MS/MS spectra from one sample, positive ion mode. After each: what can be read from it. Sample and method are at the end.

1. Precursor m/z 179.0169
80.9953  5, 101.0031  100 C2H6NaOS+ (C2H6OS lost),
159.0145  9
Best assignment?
Best ion formula, uncertain: C4H12NaO2S2+. A better scan would help confirm this. RT = 0.5 min

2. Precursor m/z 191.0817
97.0073  6, 119.0603  4 C7H7N2+ (C3H4O2 lost),
123.0153  17, 129.0465  9 C8H5N2+ (C2H6O2 lost),
130.0322  6, 130.0645  21 C9H8N+ (CH3NO2 lost),
132.0497  7, 156.0454  5 C10H6NO+ (H2O + NH3 lost),
173.0709  100 C10H9N2O+ (H2O lost)
Identity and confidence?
[M+H]+ of C10H10N2O2, probably 2-[(1S)-1-hydroxyethyl]-1H-quinazolin-4-one, CC(O)c1nc(O)c2ccccc2n1. Class: Diazanaphthalenes. RT = 1.9 min.
Candidates for C10H10N2O2 [M+H]+, with the chance of each: 2-[(1S)-1-hydroxyethyl]-1H-quinazolin-4-one, CC(O)c1nc(O)c2ccccc2n1: 76%; 4-(2-hydroxyethyl)-3H-quinazolin-2-one, O=c1nc2ccccc2c(CCO)[nH]1: 4%; none of these: 20%

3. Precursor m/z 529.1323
121.0282  100 C7H5O2+, 122.0329  6,
177.0183  15 C9H5O4+, 195.0272  11 C9H7O5+,
271.0600  32 C15H11O5+, 272.0644  5,
283.0809  4 C13H15O7+
Best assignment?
[M+H]+ of C26H24O12; probably O=C(OC1C(c2c(O)cc(O)c(C(=O)c3ccc(O)cc3)c2O)OC(CO)C(O)C1O)c1ccc(O)cc1 or a near isomer. Class: Organooxygen compounds. RT = 2.1 min.
Candidates for C26H24O12 [M+H]+, with the chance of each: O=C(OC1C(c2c(O)cc(O)c(C(=O)c3ccc(O)cc3)c2O)OC(CO)C(O)C1O)c1ccc(O)cc1: 37%; none of these: 63%

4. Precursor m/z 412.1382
241.0849  5 C15H13O3+, 264.1055  7,
287.0952  5, 288.1015  4 C19H14NO2+,
289.1093  5 C16H17O5+, 305.1010  6 C16H17O6+,
306.1102  14, 307.1203  6,
319.1189  4 C17H19O6+ (C5H3NO lost), 320.0959  4,
334.1074  8 C20H16NO4+ (C2H6O3 lost), 335.1037  4,
346.1089  5 C21H16NO4+ (CH6O3 lost), 347.1154  7,
348.1225  15 C21H18NO4+ (CH2O2 + H2O lost), 364.1216  8 C21H18NO5+ (CH4O2 lost),
365.1264  17, 366.1344  14 C21H20NO5+ (CH2O2 lost),
376.1191  12 C22H18NO5+ (2 H2O lost), 394.1294  59 C22H20NO6+ (H2O lost),
395.1338  11, 412.1397  100 C22H22NO7+ (precursor)
What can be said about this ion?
Best ion formula, uncertain: C22H22NO7+. RT = 2.7 min

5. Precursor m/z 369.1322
105.0241  4, 135.0442  100 C8H7O2+,
137.0592  6 C8H9O2+, 143.0495  7 C10H7O+,
151.0753  32 C9H11O2+, 165.0562  16 C9H9O3+,
171.0505  4, 174.0663  6,
189.0890  4 C12H13O2+, 201.0622  4,
339.1251  15 C20H19O5+ (CH2O lost), 369.1310  21 C21H21O6+ (precursor)
What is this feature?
Best ion formula, uncertain: C21H21O6+. RT = 3.0 min.
Candidates for C21H20O6 [M+H]+, with the chance of each: Kaerophyllin, COc1ccc(C=C2C(=O)OCC2Cc2ccc3c(c2)OCO3)cc1OC: 24%; Suchilactone, COc1ccc(CC2COC(=O)C2=Cc2ccc3c(c2)OCO3)cc1OC: 4%; none of these: 72%

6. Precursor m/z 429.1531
145.0657  12 C10H9O+, 148.0506  8,
165.0552  100 C9H9O3+, 167.0664  4,
173.0585  9 C11H9O2+, 179.0358  7 C9H7O4+,
181.0865  45 C10H13O3+, 188.0828  9,
195.0664  13 C10H11O4+, 219.1022  15 C13H15O3+,
231.0627  5 C13H11O4+, 241.0564  9,
297.0385  8 C16H9O6+, 399.1405  17 C22H23O7+ (CH2O lost),
400.1537  8, 429.1532  28 C23H25O8+ (precursor)
Best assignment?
Best ion formula, uncertain: C23H25O8+. A better scan would help confirm this. RT = 3.1 min

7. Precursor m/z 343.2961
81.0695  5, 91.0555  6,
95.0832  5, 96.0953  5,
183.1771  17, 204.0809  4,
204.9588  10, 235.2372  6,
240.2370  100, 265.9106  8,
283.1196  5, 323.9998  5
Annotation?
Composition C19H39N2O3+; not identified further. Some main peaks are unassigned, so the spectrum may be mixed. RT = 3.1 min

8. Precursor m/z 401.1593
79.0552  7 C6H7+, 117.0681  7 C9H9+,
131.0490  6 C9H7O+, 135.0445  100 C8H7O2+,
136.0492  8, 137.0621  7,
143.0484  7 C10H7O+, 145.0666  7 C10H9O+,
159.0430  11 C10H7O2+, 160.0813  6,
161.0606  8 C10H9O2+, 166.0623  11,
169.0871  7 C9H13O3+ (*c1cc(OC)c(OC)c(OC)c1), 173.0606  33 C11H9O2+,
181.0851  14 C10H13O3+, 187.0763  14 C12H11O2+,
188.0838  12, 204.0833  12,
219.1019  14 C13H15O3+, 231.1031  18 C14H15O3+,
322.1258  7, 338.1154  8
Annotation?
[M+H]+ of C22H24O7, probably aschantin, COc1cc(C2OCC3C(c4ccc5c(c4)OCO5)OCC23)cc(OC)c1OC. RT = 3.3 min.
Candidates for C22H24O7 [M+H]+, with the chance of each: aschantin, COc1cc(C2OCC3C(c4ccc5c(c4)OCO5)OCC23)cc(OC)c1OC: 82%; COc1cc(C2OCC3C(c4ccc5c(c4)OCO5)COC23)cc(OC)c1OC: 4%; none of these: 14%

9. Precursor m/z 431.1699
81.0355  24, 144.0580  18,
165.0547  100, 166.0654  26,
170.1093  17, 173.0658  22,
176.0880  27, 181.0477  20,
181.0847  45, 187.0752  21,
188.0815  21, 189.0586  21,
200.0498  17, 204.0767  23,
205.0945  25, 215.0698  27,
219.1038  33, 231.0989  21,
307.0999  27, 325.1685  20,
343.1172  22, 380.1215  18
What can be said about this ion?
Best ion formula, uncertain: C23H27O8+. Some main peaks are unassigned, so the spectrum may be mixed. RT = 3.4 min

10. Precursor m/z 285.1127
91.0540  2 C7H7+, 119.0559  1,
153.0684  1 C12H9+, 181.0711  2,
196.0939  2, 197.0833  3,
211.1140  2 C15H15O+ (C2H2O3 lost), 212.0620  1,
220.0905  2, 223.0802  2,
224.0833  2, 225.0963  2,
227.0676  2, 238.1001  3,
239.1047  8 C16H15O2+ (CH2O2 lost), 240.1189  2,
241.0831  7 C15H13O3+ (C2H4O lost), 242.0992  3,
255.0998  11 C16H15O3+ (CH2O lost), 267.1128  1,
283.0956  6, 285.1116  100 C17H17O4+ (precursor)
Identity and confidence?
Best ion formula, uncertain: C17H17O4+. RT = 3.4 min

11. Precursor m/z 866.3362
205.0882  5, 323.1276  4 C20H19O4+,
351.1245  16, 407.1505  100,
408.1523  12, 425.1642  60,
426.1642  21 C16H28NO12+
What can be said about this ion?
C48H52NO14+; most likely C24H24O7 as [2M+NH4]+. No structure assigned. Another ion of the same compound would help confirm this. RT = 3.6 min

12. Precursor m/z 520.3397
86.0960  24 C5H12N+, 95.0791  6,
104.1084  28 C5H14NO+, 124.9996  16 C2H6O4P+,
184.0738  100, 185.0801  11,
258.1080  4 C8H21NO6P+, 337.2656  6,
414.2187  5, 520.3412  71 C26H51NO7P+ (precursor)
What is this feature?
A weak lead: LPC 18:2, C26H50NO7P, [M+H]+. RT = 3.7 min

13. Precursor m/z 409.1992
123.1644  5, 155.0810  11,
163.0506  15, 165.0707  7 C13H9+,
167.0882  5, 168.0544  7,
182.0689  4, 183.0768  21,
186.0569  5, 187.0448  9,
205.0493  18 C11H9O4+, 211.0762  54 C14H11O2+,
212.0733  10, 239.0707  100 C15H11O3+,
240.0763  13, 266.9346  6,
267.0651  97 C16H11O4+, 268.0825  10,
285.0769  10 C16H13O5+, 335.1227  5
Identity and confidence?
Best ion formula, uncertain: C25H29O5+. RT = 3.8 min

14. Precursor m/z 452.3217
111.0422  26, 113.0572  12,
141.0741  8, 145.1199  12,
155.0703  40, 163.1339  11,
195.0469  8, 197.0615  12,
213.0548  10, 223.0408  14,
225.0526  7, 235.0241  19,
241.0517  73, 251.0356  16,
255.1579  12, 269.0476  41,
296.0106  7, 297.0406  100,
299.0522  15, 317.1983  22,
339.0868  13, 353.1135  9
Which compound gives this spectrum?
Best ion formula, uncertain: C22H46NO8+. Some main peaks are unassigned, so the spectrum may be mixed. RT = 3.9 min

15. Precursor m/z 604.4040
87.0461  28, 89.0593  20 C4H9O2+,
103.0368  40, 104.0581  9,
121.0635  59 C8H9O+, 131.0867  16 C10H11+,
147.0654  33 C6H11O4+, 147.1176  11 C11H15+,
165.0912  8 C10H13O2+, 175.0960  34 C8H15O4+,
191.0980  20, 193.1330  11,
247.2072  33 C17H27O+, 291.2334  33 C19H31O2+,
329.1913  17 C24H25O+, 415.2343  10 C21H35O8+,
461.2374  16 C22H37O10+, 462.2361  15 C21H36NO10+,
529.3914  10, 587.3832  29 C31H55O10+ (NH3 lost),
588.3666  12, 604.4111  100 C31H58NO10+ (precursor)
Best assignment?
Best ion formula, uncertain: C31H58NO10+. A better scan would help confirm this. RT = 4.1 min

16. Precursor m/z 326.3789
85.1006  1 C6H13+, 122.9449  1,
149.1326  1, 170.9153  1,
186.2224  18 C12H28N+, 187.1722  1,
187.2264  2, 203.9432  1,
267.0535  1, 326.3782  100 C22H48N+ (precursor)
Annotation?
[M]+ of C22H48N; a weak lead is Didecyl-dimethylammonium, CCCCCCCCCC[N+](C)(C)CCCCCCCCCC or something close to it. Class: Organonitrogen compounds. RT = 4.1 min.
Candidates for C22H48N [M]+, with the chance of each: Didecyl-dimethylammonium, CCCCCCCCCC[N+](C)(C)CCCCCCCCCC: 62%; none of these: 38%

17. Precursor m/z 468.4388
84.0800  4 C5H10N+, 85.0655  7 C5H9O+,
102.0889  9, 123.1199  5,
311.2918  49 C20H39O2+, 312.2959  7,
328.3195  17 C20H42NO2+, 368.3123  5 C22H42NO3+,
368.3510  78 C23H46NO2+, 369.3524  11,
412.3694  3, 468.4397  100 C29H58NO3+ (precursor)
Best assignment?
[M+H]+ of C29H57NO3; a weak lead is CCCCCCCCCCCCCCCCCC(=O)OCCN1C(C)(C)CC(O)CC1(C)C or something close to it. Class: Fatty Acyls. RT = 4.3 min.
Candidates for C29H57NO3 [M+H]+, with the chance of each: CCCCCCCCCCCCCCCCCC(=O)OCCN1C(C)(C)CC(O)CC1(C)C: 60%; none of these: 40%

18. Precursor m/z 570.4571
89.0593  64 C4H9O2+, 90.0610  15,
103.0947  12, 107.0696  6 C4H11O3+,
133.0876  14 C6H13O3+, 134.0951  9,
177.1111  33 C8H17O4+, 181.1318  5,
213.0177  5, 221.1385  18 C10H21O5+,
273.2220  7 C19H29O+, 327.1984  27 C14H31O8+,
368.3644  7, 369.3504  11,
369.9651  6, 371.2249  100 C16H35O9+,
372.2255  25, 393.2586  10,
398.0652  10, 457.2264  5,
553.4314  10 C29H61O9+ (NH3 lost), 570.4647  30
Identity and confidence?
Best ion formula, uncertain: C29H64NO9+. RT = 4.4 min.
Candidates for C29H60O9 [M+NH4]+, with the chance of each: CCCCCCCCCCCCCOCCOCCOCCOCCOCCOCCOCCOCCO: 23%; CC(C)CCCCCCCCCCOCCOCCOCCOCCOCCOCCOCCOCCO: 6%; none of these: 71%

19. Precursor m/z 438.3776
87.0428  6 C4H7O2+, 89.0605  23,
90.0624  8, 133.0830  49,
134.0952  7, 177.1037  14,
195.1219  18 C8H19O5+, 196.1222  8,
221.1278  8, 239.1483  100 C10H23O6+,
240.1508  21, 241.9557  7,
242.0570  5, 438.3796  5 C23H52NO6+ (precursor)
Identity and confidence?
C23H52NO6+; most likely C23H48O6 as [M+NH4]+. No structure assigned. Class: Organooxygen compounds. RT = 4.4 min.
Candidates for C23H48O6 [M+NH4]+, with the chance of each: 2-[2-[2-[2-(2-tridecoxyethoxy)ethoxy]ethoxy]ethoxy]ethanol, CCCCCCCCCCCCCOCCOCCOCCOCCOCCO: 13%; CCCCCCCCCCCC(C)OCCOCCOCCOCCOCCO (in silico): 8%; CCCCCCCC(CCCCC)OCCOCCOCCOCCOCCO: 3%; none of these: 76%

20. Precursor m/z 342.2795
132.0553  5, 145.0516  2,
158.0593  3 C10H8NO+, 159.0702  2,
173.0843  36, 174.0880  8,
186.0908  18 C12H12NO+, 187.0974  4,
200.1000  2, 228.1350  2,
256.1680  2 C17H22NO+ (C6H14 lost), 270.1856  2 C18H24NO+ (C5H12 lost),
342.2801  100 C23H36NO+ (precursor)
What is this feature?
[M+H]+ of C23H35NO; probably Dihydroevocarpine, CCCCCCCCCCCCCc1cc(=O)c2ccccc2n1C or a near isomer. RT = 4.5 min.
Candidates for C23H35NO [M+H]+, with the chance of each: Dihydroevocarpine, CCCCCCCCCCCCCc1cc(=O)c2ccccc2n1C: 38%; none of these: 62%

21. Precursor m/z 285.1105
111.0683  2, 154.0760  2,
172.0864  2, 176.0534  2,
182.0716  1, 195.0826  4 C14H11O+ (C3H6O3 lost),
196.0858  4, 208.0906  1,
209.0539  1, 223.0787  4,
224.0858  3, 227.0665  4,
228.0709  1, 239.0686  2 C15H11O3+ (C2H6O lost),
239.1087  20 C16H15O2+ (CH2O2 lost), 240.1143  1,
241.0793  3, 242.0697  3,
255.1000  6 C16H15O3+ (CH2O lost), 256.1083  2,
283.0935  4, 285.1134  100 C17H17O4+ (precursor)
Annotation?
Best ion formula, uncertain: C17H17O4+. RT = 4.5 min.
Candidates for C17H16O4 [M+H]+, with the chance of each: 2,3-bis(4-methoxyphenyl)prop-2-enoic acid, COc1ccc(C=C(C(=O)O)c2ccc(OC)cc2)cc1: 20%; 3,6-dimethoxy-9,10-dihydrophenanthrene-9-carboxylic acid, COc1ccc2c(c1)-c1cc(OC)ccc1C(C(=O)O)C2: 5%; none of these: 75%

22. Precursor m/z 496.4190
76.1114  14, 89.0588  55,
90.0633  8, 107.0701  16 C4H11O3+,
113.1302  6, 133.0888  99,
177.1120  18, 177.8787  8,
195.1242  6 C8H19O5+, 202.9993  5,
239.1479  28 C10H23O6+, 239.2083  8,
283.1793  100, 284.1854  12
Best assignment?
Composition C26H58NO7+; not identified further. RT = 4.6 min

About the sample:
MS platform: Maxis II HD Bruker q-TOF
Sample: material: (2R)-2-[(1E,3E)-penta-1,3-dienyl]-2,3-dihydro-1-benzofuran-5,7-diol; run type: standard
Title: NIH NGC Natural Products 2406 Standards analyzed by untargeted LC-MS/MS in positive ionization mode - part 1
